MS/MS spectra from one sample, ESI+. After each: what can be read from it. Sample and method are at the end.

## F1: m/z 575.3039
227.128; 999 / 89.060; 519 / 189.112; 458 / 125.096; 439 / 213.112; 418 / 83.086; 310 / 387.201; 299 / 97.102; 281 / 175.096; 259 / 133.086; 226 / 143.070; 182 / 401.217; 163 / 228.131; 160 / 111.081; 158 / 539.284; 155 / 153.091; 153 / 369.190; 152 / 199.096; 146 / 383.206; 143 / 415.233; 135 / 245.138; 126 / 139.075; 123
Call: Tentative composition C28H47O12+. It comes off at 4.6 min.
Peak formulas, by exact mass: 83.086 C6H11+; 89.060 C4H9O2+; 97.102 C7H13+; 111.081 C7H11O+; 125.096 C8H13O+; 139.075 C8H11O2+; 143.070 C7H11O3+; 153.091 C9H13O2+; 175.096 C8H15O4+; 189.112 C9H17O4+; 199.096 C10H15O4+; 213.112 C11H17O4+; 227.128 C12H19O4+; 245.138 C12H21O5+; 369.190 C19H29O7+; 383.206 C20H31O7+ loss of C8H16O5; 387.201 C19H31O8+ loss of C9H16O4; 401.217 C20H33O8+ loss of C8H14O4; 415.233 C21H35O8+ loss of C7H12O4; 539.284 C28H43O10+ loss of 2 H2O

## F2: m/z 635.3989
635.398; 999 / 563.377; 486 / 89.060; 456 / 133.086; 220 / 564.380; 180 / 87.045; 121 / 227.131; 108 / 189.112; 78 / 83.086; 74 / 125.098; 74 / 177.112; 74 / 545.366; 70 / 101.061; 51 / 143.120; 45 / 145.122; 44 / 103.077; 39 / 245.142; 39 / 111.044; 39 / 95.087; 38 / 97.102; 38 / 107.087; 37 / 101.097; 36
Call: Tentative composition C30H60NaO12+. Another ion of the same compound would help confirm this. It comes off at 4.6 min.
Peak formulas, by exact mass: 83.086 C6H11+; 87.045 C4H7O2+; 89.060 C4H9O2+; 97.102 C7H13+; 101.097 C6H13O+; 111.044 C6H7O2+; 145.122 C8H17O2+; 189.112 C9H17O4+; 545.366 C27H54NaO9+ loss of C3H6O3; 563.377 C27H56NaO10+ loss of C3H4O2; 635.398 C30H60NaO12+ (precursor)

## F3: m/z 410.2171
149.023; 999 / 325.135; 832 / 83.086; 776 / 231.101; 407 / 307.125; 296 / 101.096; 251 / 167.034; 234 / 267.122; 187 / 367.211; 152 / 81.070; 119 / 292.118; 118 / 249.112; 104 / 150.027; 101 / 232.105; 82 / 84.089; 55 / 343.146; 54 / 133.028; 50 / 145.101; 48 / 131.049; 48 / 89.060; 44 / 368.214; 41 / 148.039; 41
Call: Likely metal adduct ion. It comes off at 4.6 min.

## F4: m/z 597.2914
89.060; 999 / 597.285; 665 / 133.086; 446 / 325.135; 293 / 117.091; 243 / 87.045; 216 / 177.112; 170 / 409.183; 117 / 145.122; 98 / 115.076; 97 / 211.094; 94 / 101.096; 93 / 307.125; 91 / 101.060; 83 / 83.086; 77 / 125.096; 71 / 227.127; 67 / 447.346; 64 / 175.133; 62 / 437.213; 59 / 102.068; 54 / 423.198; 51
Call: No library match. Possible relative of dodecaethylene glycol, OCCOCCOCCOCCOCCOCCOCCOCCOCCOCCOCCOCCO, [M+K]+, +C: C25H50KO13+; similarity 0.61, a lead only. Formula: undetermined. Small ions: 125.096 C8H13O+, 117.091 C6H13O2+, 115.076 C6H11O2+, 101.096 C6H13O+, 101.060 C5H9O2+, 89.060 C4H9O2+, 87.045 C4H7O2+, 83.086 C6H11+. Possible markers: 89.060 (polyethylene glycol unit). It comes off at 4.6 min.

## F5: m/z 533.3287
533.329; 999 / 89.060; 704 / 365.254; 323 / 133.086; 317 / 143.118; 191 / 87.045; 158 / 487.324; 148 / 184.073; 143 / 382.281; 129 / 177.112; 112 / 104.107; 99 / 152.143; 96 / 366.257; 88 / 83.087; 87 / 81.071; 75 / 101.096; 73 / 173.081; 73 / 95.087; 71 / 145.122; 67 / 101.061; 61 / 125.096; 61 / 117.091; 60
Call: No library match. Formula: undetermined. Losses from the precursor: CH2O2 to 487.324. Small ions: 152.143 C10H18N+, 117.091 C6H13O2+, 104.107 C5H14NO+, 101.096 C6H13O+, 89.060 C4H9O2+, 87.045 C4H7O2+. Possible markers: 89.060 (polyethylene glycol unit). It comes off at 4.6 min.

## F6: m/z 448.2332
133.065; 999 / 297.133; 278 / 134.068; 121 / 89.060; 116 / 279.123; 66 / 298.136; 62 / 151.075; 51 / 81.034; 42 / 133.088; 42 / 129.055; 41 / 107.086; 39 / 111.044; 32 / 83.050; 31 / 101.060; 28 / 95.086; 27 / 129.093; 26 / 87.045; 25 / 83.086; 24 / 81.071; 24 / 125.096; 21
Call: Ion C24H34NO7+, likely [M+NH4]+ of C24H30O7; structure open. Class: Benzene and substituted derivatives. It comes off at 4.6 min.
Peak formulas, by exact mass: 81.034 C5H5O+; 129.055 C6H9O3+; 133.065 C9H9O+; 151.075 C9H11O2+; 279.123 C15H19O5+ loss of C9H15NO2; 297.133 C15H21O6+ loss of C9H13NO

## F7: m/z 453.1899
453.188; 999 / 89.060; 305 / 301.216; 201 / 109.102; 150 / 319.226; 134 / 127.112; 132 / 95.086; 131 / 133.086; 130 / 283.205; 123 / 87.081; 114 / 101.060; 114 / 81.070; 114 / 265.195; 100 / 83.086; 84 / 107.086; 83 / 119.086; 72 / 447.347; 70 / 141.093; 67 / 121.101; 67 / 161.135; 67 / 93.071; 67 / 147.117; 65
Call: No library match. Formula candidates: C26H29O7+, score 0.76. Under C26H29O7+: assigned ions: 265.195 C20H25+, 147.117 C11H15+, 127.112 C8H15O+, 121.101 C9H13+, 119.086 C9H11+, 109.102 C8H13+, 107.086 C8H11+, 101.060 C5H9O2+, 95.086 C7H11+, 87.081 C5H11O+, 83.086 C6H11+, 81.070 C6H9+. It comes off at 4.7 min.

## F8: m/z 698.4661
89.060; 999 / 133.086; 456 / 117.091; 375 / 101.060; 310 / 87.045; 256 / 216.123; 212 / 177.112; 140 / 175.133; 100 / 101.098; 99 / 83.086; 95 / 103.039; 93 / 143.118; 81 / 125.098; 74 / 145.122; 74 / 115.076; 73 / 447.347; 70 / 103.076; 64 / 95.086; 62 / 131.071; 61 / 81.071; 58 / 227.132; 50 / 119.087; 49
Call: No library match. Formula candidates: C38H68NO8S+, score 0.17. Small ions: 131.071 C6H11O3+, 117.091 C6H13O2+, 115.076 C6H11O2+, 103.076 C5H11O2+, 103.039 C4H7O3+, 101.060 C5H9O2+, 95.086 C7H11+, 89.060 C4H9O2+, 87.045 C4H7O2+, 83.086 C6H11+. Possible markers: 89.060 (polyethylene glycol unit). It comes off at 4.7 min.

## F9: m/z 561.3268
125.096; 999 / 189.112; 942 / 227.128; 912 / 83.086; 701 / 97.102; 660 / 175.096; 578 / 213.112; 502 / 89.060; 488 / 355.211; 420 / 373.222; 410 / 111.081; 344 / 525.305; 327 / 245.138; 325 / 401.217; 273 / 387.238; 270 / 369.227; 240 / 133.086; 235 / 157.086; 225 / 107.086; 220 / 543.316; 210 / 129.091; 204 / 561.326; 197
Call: Tentative composition C28H49O11+. It comes off at 4.7 min.
Peak formulas, by exact mass: 83.086 C6H11+; 89.060 C4H9O2+; 97.102 C7H13+; 107.086 C8H11+; 111.081 C7H11O+; 125.096 C8H13O+; 129.091 C7H13O2+; 157.086 C8H13O3+; 175.096 C8H15O4+; 189.112 C9H17O4+; 213.112 C11H17O4+; 227.128 C12H19O4+; 245.138 C12H21O5+; 355.211 C19H31O6+; 369.227 C20H33O6+ loss of C8H16O5; 373.222 C19H33O7+ loss of C9H16O4; 387.238 C20H35O7+ loss of C8H14O4; 401.217 C20H33O8+ loss of C8H16O3; 525.305 C28H45O9+ loss of 2 H2O; 543.316 C28H47O10+ loss of H2O; 561.326 C28H49O11+ (precursor)

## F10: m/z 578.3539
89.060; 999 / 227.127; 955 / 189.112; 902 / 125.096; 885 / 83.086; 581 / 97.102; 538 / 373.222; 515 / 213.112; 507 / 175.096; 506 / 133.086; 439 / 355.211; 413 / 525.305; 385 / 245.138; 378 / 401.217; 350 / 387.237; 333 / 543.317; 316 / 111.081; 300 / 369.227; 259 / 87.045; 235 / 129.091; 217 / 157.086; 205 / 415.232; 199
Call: Tentative composition C28H52NO11+. It comes off at 4.7 min.
Peak formulas, by exact mass: 83.086 C6H11+; 87.045 C4H7O2+; 89.060 C4H9O2+; 97.102 C7H13+; 111.081 C7H11O+; 125.096 C8H13O+; 129.091 C7H13O2+; 157.086 C8H13O3+; 175.096 C8H15O4+; 189.112 C9H17O4+; 213.112 C11H17O4+; 227.127 C12H19O4+; 245.138 C12H21O5+; 355.211 C19H31O6+; 369.227 C20H33O6+; 373.222 C19H33O7+; 387.237 C20H35O7+ loss of C8H17NO4; 401.217 C20H33O8+ loss of C8H19NO3; 415.232 C21H35O8+ loss of C7H17NO3; 525.305 C28H45O9+ loss of 2 H2O + NH3; 543.317 C28H47O10+ loss of H2O + NH3

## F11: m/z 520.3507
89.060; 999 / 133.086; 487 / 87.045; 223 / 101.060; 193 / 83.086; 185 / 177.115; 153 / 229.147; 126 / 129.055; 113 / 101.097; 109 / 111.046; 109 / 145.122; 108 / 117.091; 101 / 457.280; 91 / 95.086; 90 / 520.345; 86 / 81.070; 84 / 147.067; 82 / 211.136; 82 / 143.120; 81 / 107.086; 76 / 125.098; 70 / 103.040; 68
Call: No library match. Formula: undetermined. Small ions: 129.055 C6H9O3+, 117.091 C6H13O2+, 107.086 C8H11+, 103.040 C4H7O3+, 101.097 C6H13O+, 101.060 C5H9O2+, 95.086 C7H11+, 89.060 C4H9O2+, 87.045 C4H7O2+, 83.086 C6H11+, 81.070 C6H9+. Possible markers: 89.060 (polyethylene glycol unit). It comes off at 4.7 min.

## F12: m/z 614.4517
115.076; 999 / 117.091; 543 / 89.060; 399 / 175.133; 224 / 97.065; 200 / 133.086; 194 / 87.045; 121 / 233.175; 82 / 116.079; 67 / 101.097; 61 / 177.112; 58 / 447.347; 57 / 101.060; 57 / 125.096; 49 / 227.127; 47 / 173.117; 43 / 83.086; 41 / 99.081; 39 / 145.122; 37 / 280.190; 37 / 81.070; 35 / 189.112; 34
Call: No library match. Formula: undetermined. Small ions: 117.091 C6H13O2+, 115.076 C6H11O2+, 101.097 C6H13O+, 101.060 C5H9O2+, 97.065 C6H9O+, 89.060 C4H9O2+, 87.045 C4H7O2+. Possible markers: 89.060 (polyethylene glycol unit). It comes off at 4.7 min.

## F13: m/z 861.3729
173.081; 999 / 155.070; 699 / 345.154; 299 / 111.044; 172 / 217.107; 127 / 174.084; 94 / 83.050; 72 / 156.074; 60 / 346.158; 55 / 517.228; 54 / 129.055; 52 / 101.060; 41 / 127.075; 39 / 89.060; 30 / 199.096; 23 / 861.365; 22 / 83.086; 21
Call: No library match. Formula: undetermined. Small ions: 111.044 C6H7O2+, 83.050 C5H7O+. It comes off at 4.7 min.

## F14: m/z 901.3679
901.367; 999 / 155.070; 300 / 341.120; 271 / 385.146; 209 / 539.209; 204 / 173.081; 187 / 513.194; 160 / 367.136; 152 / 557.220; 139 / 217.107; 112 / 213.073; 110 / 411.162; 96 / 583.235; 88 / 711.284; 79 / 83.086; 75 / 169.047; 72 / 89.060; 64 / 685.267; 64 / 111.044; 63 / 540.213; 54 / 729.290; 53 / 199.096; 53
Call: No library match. Formula: undetermined. Small ions: 111.044 C6H7O2+, 89.060 C4H9O2+, 83.086 C6H11+. Possible markers: 89.060 (polyethylene glycol unit). It comes off at 4.7 min.

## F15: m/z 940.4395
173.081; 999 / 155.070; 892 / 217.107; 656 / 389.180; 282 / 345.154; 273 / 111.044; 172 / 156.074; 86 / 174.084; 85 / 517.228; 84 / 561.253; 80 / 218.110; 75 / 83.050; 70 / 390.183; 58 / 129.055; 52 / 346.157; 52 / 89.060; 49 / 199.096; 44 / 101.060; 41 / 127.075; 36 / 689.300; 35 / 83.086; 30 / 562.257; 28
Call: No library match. Formula: undetermined. Small ions: 111.044 C6H7O2+, 83.050 C5H7O+. It comes off at 4.7 min.

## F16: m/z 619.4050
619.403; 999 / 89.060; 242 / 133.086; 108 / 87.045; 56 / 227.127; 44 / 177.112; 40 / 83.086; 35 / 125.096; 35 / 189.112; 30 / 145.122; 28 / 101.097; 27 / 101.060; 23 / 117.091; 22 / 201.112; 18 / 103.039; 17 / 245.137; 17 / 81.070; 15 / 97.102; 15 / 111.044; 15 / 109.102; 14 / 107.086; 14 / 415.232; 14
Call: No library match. Formula candidates: C32H59O11+, score 0.71. If right, neutral C32H58O11, [M+H]+. Under C32H59O11+: peaks explained: 415.232 C21H35O8+, 227.127 C12H19O4+, 201.112 C10H17O4+, 189.112 C9H17O4+, 145.122 C8H17O2+, 125.096 C8H13O+, 117.091 C6H13O2+, 111.044 C6H7O2+, 109.102 C8H13+, 107.086 C8H11+, 103.039 C4H7O3+, 101.097 C6H13O+, 101.060 C5H9O2+, 97.102 C7H13+, 89.060 C4H9O2+, 87.045 C4H7O2+, 83.086 C6H11+, 81.070 C6H9+. It comes off at 4.7 min.

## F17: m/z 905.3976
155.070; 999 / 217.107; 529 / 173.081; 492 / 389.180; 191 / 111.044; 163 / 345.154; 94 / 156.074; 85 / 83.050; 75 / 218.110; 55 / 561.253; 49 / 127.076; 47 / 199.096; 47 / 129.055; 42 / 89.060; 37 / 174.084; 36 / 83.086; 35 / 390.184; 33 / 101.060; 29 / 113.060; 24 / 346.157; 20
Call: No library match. Formula: undetermined. Small ions: 111.044 C6H7O2+, 83.050 C5H7O+. It comes off at 4.7 min.

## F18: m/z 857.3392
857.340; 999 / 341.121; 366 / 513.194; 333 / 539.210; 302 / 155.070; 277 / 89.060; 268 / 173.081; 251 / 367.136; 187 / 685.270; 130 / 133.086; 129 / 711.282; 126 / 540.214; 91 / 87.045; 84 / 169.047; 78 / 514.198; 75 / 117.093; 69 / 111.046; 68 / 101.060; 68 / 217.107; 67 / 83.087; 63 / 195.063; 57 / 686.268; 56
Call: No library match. Formula: undetermined. Losses from the precursor: C6H10O4 to 711.282. Small ions: 101.060 C5H9O2+, 89.060 C4H9O2+, 87.045 C4H7O2+. Possible markers: 89.060 (polyethylene glycol unit). It comes off at 4.7 min.

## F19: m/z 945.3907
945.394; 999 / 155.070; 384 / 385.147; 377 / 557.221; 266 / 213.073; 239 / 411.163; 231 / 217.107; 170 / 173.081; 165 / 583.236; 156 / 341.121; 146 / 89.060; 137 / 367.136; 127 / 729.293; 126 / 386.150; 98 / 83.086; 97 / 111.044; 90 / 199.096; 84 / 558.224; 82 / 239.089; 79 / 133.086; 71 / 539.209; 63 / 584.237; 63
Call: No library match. Formula: undetermined. Small ions: 111.044 C6H7O2+, 89.060 C4H9O2+, 83.086 C6H11+. Possible markers: 89.060 (polyethylene glycol unit). It comes off at 4.7 min.

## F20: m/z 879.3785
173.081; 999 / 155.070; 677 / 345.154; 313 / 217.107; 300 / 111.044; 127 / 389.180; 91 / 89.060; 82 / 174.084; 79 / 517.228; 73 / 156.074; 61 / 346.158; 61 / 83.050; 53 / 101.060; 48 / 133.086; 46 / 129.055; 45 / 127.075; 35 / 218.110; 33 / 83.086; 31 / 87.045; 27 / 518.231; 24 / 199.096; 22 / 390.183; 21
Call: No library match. Formula: undetermined. Small ions: 111.044 C6H7O2+, 89.060 C4H9O2+, 83.050 C5H7O+. It comes off at 4.7 min.

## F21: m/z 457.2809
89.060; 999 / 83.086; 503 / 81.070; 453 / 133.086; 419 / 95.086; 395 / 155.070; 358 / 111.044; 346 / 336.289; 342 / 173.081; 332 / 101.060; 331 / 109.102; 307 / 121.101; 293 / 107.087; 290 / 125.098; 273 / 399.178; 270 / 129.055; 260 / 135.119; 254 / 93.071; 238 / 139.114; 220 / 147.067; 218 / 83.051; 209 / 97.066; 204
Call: Tentative composition C24H41O8+. This scan alone may not settle the call. It comes off at 4.7 min.
Peak formulas, by exact mass: 81.070 C6H9+; 83.086 C6H11+; 89.060 C4H9O2+; 95.086 C7H11+; 101.060 C5H9O2+; 109.102 C8H13+; 111.044 C6H7O2+; 121.101 C9H13+; 129.055 C6H9O3+; 155.070 C8H11O3+; 173.081 C8H13O4+

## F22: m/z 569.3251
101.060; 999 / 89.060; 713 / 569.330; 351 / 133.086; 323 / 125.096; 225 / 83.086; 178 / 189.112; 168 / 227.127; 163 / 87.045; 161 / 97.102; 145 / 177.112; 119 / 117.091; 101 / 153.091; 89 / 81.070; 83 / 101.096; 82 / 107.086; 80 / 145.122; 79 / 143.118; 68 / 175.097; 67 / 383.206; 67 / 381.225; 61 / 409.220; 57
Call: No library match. Formula: undetermined. Small ions: 143.118 C7H15N2O+, 125.096 C8H13O+, 117.091 C6H13O2+, 107.086 C8H11+, 101.096 C6H13O+, 101.060 C5H9O2+, 97.102 C7H13+, 89.060 C4H9O2+, 87.045 C4H7O2+, 83.086 C6H11+, 81.070 C6H9+. Possible markers: 89.060 (polyethylene glycol unit). It comes off at 4.7 min.

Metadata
Species: Homo sapiens
Mass spectrometer: Q Exactive
Preparation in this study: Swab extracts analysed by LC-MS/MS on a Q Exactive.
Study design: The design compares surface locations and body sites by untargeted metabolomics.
This injection: material: skin swab; area: right
Data set: MS Human habitat Group 3
Keywords: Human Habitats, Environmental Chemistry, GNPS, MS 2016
